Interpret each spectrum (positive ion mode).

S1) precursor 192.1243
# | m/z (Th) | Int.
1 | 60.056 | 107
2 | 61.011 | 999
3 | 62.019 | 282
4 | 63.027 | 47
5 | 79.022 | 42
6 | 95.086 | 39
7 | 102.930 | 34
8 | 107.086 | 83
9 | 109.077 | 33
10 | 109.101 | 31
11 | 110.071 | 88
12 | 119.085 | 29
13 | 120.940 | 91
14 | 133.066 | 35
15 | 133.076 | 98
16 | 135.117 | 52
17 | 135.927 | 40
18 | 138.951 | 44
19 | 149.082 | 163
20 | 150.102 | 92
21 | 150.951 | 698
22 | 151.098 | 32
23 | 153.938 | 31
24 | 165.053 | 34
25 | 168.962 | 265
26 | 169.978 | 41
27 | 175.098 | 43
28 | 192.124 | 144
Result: Low-mass fragments fit 150.102 C8H12N3+, 133.076 C8H9N2+, 110.071 C5H8N3+. Elutes at 0.8 min.

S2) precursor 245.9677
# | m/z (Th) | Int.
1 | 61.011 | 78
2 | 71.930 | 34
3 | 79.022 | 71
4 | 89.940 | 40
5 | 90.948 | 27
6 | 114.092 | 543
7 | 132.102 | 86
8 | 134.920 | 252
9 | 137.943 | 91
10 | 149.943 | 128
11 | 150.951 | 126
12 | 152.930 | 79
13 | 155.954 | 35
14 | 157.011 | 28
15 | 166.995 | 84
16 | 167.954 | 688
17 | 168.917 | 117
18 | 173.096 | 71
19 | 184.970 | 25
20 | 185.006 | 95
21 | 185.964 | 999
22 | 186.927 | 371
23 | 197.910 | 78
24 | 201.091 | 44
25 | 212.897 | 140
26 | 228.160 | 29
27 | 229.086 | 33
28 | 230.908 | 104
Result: Likely inorganic or metal-containing ion. This scan alone may not settle the call. Elutes at 1.6 min.

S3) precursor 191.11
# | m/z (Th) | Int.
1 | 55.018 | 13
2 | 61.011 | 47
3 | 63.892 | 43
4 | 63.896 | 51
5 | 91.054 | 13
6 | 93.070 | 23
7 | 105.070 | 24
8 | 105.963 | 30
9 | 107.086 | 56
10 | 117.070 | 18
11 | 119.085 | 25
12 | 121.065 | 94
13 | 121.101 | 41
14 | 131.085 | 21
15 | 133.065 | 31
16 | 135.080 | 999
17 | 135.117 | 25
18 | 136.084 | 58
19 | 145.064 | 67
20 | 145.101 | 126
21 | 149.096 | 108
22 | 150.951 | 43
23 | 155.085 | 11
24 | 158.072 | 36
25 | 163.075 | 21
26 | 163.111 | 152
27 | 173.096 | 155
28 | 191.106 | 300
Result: No annotation. Elutes at 2.7 min.

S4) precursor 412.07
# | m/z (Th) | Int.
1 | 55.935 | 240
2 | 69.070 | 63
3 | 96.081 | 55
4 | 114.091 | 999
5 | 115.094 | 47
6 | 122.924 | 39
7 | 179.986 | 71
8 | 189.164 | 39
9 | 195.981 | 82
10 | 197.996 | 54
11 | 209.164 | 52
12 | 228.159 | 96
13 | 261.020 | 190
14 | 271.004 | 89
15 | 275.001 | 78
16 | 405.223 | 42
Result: Low-mass fragments fit 96.081 C6H10N+, 69.070 C5H9+. Elutes at 2.8 min.

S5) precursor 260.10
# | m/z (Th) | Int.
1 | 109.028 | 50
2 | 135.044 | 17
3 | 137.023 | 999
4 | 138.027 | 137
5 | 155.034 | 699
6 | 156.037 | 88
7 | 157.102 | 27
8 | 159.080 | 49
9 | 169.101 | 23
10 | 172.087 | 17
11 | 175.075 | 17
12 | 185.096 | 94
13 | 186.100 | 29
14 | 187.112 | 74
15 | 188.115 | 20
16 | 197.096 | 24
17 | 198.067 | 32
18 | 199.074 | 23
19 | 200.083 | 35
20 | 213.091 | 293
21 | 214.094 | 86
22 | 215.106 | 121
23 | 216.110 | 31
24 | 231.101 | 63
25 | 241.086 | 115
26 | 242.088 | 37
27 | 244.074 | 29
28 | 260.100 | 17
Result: The ion is C15H15O4+. The selected precursor is its M+1 isotope peak. Elutes at 2.8 min.

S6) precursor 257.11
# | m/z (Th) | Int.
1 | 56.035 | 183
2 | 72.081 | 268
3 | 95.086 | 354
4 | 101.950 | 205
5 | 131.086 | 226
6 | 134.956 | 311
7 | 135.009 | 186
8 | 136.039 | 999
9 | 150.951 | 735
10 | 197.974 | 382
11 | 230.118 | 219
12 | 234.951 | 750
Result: Low-mass fragments fit 131.086 C10H11+, 72.081 C4H10N+. Elutes at 2.8 min.

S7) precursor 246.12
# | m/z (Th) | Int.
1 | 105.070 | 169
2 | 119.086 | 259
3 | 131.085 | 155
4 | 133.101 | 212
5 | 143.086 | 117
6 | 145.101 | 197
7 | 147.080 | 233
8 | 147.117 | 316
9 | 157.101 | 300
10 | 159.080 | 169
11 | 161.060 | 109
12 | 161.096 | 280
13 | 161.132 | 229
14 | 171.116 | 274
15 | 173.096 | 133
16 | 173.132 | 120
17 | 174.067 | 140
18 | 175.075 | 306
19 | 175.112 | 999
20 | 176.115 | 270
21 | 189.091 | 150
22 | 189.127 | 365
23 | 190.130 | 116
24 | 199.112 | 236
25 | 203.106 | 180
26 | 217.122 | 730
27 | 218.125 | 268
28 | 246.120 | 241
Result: Low-mass fragments fit 171.116 C13H15+, 119.086 C9H11+, 105.070 C8H9+. Elutes at 2.9 min.

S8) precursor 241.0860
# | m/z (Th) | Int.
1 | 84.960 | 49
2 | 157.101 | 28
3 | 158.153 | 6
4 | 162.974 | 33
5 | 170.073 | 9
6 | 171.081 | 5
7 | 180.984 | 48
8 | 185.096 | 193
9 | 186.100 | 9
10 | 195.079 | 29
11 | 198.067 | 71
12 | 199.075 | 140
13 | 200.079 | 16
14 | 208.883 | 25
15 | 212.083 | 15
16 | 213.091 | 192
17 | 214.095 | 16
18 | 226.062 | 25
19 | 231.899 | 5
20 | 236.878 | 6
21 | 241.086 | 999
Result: No confident match or formula. Elutes at 2.9 min.

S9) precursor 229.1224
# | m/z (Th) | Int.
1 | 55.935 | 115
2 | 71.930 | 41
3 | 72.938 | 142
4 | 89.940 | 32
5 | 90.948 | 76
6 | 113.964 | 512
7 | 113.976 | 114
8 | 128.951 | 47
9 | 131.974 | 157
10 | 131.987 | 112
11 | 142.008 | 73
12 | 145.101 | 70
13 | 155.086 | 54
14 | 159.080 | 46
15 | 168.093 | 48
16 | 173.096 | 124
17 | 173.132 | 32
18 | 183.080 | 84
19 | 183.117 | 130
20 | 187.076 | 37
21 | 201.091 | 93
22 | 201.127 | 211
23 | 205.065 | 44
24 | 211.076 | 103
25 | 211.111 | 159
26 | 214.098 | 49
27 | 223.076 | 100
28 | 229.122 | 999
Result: Low-mass fragments fit 155.086 C12H11+. Elutes at 2.9 min.

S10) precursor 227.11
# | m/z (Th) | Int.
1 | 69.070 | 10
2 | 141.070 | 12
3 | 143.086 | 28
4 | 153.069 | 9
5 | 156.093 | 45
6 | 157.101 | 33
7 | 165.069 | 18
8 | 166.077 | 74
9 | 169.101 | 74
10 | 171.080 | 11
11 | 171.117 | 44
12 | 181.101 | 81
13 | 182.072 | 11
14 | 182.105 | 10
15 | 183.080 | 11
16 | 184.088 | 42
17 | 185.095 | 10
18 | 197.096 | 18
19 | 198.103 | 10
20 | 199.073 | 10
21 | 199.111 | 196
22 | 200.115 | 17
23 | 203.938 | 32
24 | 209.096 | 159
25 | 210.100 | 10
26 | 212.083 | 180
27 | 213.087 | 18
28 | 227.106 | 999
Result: Low-mass fragments fit 69.070 C5H9+. Elutes at 3.3 min.

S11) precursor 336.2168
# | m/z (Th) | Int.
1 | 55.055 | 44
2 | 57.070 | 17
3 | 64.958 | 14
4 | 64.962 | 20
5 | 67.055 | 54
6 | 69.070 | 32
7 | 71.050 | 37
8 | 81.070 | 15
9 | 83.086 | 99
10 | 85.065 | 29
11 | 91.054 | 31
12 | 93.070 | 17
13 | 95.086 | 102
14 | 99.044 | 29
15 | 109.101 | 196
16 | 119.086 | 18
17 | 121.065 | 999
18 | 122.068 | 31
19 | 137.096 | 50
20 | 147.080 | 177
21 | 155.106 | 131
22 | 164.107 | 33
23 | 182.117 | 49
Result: Low-mass fragments fit 109.101 C8H13+, 95.086 C7H11+, 83.086 C6H11+, 67.055 C5H7+. Elutes at 3.4 min.

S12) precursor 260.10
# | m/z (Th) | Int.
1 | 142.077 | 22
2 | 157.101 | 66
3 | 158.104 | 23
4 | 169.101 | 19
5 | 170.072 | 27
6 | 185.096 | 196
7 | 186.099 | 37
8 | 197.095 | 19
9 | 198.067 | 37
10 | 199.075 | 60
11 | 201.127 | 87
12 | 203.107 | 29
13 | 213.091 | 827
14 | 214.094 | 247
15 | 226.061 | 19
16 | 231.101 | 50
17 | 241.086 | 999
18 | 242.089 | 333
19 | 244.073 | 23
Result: Likely formula C15H14O4 ([M+H]+, ion C15H15O4+). The selected precursor is its M+1 isotope peak. Elutes at 3.4 min.

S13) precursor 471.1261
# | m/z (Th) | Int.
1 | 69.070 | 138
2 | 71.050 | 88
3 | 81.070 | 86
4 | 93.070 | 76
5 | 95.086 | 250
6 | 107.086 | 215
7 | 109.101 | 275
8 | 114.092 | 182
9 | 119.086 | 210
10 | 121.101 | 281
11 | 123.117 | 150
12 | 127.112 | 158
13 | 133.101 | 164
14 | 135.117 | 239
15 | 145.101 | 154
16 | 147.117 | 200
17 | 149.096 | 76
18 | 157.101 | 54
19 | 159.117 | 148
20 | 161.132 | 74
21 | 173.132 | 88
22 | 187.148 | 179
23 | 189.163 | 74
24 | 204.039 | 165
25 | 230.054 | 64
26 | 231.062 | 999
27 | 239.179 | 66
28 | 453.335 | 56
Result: Low-mass fragments fit 157.101 C12H13+, 127.112 C8H15O+, 119.086 C9H11+, 114.092 C6H12NO+, 109.101 C8H13+, 107.086 C8H11+, 95.086 C7H11+, 93.070 C7H9+, 81.070 C6H9+, 71.050 C4H7O+, 69.070 C5H9+. Elutes at 3.4 min.

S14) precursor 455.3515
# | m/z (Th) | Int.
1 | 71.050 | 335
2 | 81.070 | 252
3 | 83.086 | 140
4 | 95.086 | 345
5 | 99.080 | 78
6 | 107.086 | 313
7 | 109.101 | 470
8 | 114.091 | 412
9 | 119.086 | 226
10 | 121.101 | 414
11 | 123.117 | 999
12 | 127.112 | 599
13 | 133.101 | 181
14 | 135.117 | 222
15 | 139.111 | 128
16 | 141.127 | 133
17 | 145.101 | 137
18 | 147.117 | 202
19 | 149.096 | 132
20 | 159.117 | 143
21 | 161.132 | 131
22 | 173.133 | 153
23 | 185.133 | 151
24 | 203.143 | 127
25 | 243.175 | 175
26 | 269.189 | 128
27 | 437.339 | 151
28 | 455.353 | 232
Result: Low-mass fragments fit 119.086 C9H11+, 109.101 C8H13+, 107.086 C8H11+, 95.086 C7H11+, 83.086 C6H11+, 81.070 C6H9+, 71.050 C4H7O+. Elutes at 3.4 min.

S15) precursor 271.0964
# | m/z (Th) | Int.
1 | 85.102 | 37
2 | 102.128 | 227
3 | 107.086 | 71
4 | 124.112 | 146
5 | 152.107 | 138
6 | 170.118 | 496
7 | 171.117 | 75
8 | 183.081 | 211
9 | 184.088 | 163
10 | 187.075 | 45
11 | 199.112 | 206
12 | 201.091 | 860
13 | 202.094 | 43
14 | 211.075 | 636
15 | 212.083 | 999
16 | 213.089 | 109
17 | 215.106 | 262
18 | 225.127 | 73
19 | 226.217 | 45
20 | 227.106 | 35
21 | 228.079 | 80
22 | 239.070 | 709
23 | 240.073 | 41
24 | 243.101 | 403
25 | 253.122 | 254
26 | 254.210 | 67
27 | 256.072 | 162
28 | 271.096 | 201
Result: Low-mass fragments fit 152.107 C9H14NO+, 124.112 C8H14N+, 107.086 C8H11+, 102.128 C6H16N+. Elutes at 3.5 min.

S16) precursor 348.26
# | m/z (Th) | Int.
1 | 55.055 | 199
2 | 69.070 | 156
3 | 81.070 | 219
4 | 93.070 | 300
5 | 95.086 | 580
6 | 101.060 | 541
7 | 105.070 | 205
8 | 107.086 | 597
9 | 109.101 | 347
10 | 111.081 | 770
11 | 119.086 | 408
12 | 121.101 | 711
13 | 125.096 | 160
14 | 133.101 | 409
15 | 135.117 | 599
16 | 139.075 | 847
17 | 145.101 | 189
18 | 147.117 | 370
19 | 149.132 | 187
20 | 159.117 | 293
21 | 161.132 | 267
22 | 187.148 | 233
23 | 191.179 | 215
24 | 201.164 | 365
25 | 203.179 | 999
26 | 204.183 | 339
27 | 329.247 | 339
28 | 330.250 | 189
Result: Best ion formula, uncertain: C22H35O3+. The selected precursor is its M+1 isotope peak. Elutes at 3.7 min.

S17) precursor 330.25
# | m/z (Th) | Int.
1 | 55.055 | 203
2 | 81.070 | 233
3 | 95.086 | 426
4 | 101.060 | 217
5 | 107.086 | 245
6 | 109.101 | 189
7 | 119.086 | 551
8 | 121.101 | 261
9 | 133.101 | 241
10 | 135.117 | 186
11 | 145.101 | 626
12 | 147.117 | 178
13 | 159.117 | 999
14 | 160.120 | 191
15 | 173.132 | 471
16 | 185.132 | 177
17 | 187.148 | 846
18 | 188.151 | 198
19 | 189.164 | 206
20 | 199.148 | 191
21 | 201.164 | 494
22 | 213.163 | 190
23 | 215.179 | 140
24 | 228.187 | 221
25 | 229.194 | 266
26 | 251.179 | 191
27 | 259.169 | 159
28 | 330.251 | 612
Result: Best ion formula, uncertain: C22H33O2+. The selected precursor is its M+1 isotope peak. Elutes at 3.7 min.

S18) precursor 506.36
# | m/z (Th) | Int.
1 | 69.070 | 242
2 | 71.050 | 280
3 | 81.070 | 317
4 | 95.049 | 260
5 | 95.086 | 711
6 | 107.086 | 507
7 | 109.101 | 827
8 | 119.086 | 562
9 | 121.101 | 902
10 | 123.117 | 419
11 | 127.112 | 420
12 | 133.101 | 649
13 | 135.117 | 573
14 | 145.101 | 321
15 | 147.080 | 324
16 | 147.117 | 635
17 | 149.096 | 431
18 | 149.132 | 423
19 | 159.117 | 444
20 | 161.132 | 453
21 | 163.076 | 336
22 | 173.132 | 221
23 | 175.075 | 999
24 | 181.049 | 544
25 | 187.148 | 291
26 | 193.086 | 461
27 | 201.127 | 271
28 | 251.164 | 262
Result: Low-mass fragments fit 119.086 C9H11+, 109.101 C8H13+, 107.086 C8H11+, 95.086 C7H11+, 95.049 C6H7O+, 81.070 C6H9+, 71.050 C4H7O+, 69.070 C5H9+. Elutes at 3.7 min.

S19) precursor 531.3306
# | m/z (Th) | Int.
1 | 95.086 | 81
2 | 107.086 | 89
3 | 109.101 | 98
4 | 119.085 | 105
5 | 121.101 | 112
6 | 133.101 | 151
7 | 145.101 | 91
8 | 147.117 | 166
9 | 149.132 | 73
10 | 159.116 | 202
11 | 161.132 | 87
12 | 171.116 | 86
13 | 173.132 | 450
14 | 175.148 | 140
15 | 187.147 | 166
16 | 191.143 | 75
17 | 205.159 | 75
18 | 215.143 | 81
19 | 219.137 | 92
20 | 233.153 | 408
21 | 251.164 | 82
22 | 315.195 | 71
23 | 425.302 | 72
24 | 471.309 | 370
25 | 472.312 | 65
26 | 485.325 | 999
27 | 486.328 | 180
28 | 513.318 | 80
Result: Low-mass fragments fit 171.116 C13H15+, 119.085 C9H11+, 109.101 C8H13+, 107.086 C8H11+, 95.086 C7H11+. Elutes at 3.8 min.

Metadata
Source: Euphorbiaceae
MS platform: Q-Exactive Plus
Preparation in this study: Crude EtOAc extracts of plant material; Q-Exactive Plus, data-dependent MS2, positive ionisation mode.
Setting: New Caledonia
Method: Q-Exactive Plus, ddMS2, positive mode
Material: plant crude extract
Extract: ethyl acetate
Study: New Caledonian Euphorbiaceae part1
